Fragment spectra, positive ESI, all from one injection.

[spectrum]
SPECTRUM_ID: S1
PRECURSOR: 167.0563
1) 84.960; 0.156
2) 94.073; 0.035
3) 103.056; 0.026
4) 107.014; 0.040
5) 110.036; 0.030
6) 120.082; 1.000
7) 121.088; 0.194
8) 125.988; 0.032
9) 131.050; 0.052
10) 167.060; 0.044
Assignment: Tentative composition C6H7N4O2+. Some main peaks are unassigned, so the spectrum may be mixed. RT = 0.7 min

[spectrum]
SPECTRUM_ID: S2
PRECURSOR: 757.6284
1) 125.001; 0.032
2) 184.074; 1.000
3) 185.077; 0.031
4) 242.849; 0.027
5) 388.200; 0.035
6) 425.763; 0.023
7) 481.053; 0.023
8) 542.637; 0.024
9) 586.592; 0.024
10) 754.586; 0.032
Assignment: Likely formula C43H85N2O6P ([M+H]+, ion C43H86N2O6P+). Likely class: Sphingolipids. This scan alone may not settle the call. RT = 5.5 min

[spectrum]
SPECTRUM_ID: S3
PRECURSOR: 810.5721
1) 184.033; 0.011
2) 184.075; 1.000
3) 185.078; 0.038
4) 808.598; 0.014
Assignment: Tentative composition C45H81NO9P+. Likely class: Glycerophospholipids. RT = 5.9 min

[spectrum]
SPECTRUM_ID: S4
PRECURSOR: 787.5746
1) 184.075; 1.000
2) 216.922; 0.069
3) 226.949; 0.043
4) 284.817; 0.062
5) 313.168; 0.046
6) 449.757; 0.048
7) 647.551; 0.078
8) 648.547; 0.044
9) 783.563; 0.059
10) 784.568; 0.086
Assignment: Likely formula C46H79N2O6P ([M+H]+, ion C46H80N2O6P+). RT = 6.7 min.
Peak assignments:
  648.547 C40H75NO3P+

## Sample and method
Organism: Homo sapiens
Mass spectrometer: maXis
Preparation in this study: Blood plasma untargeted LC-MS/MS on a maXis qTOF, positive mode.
Clinical group: before antibiotics
Material: blood plasma
Method: LC-MS/MS positive mode maXis
Time: 240 min after dosing
Treatment: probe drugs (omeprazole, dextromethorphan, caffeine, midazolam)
Project: INN - Drug Metabolism Blood
MassIVE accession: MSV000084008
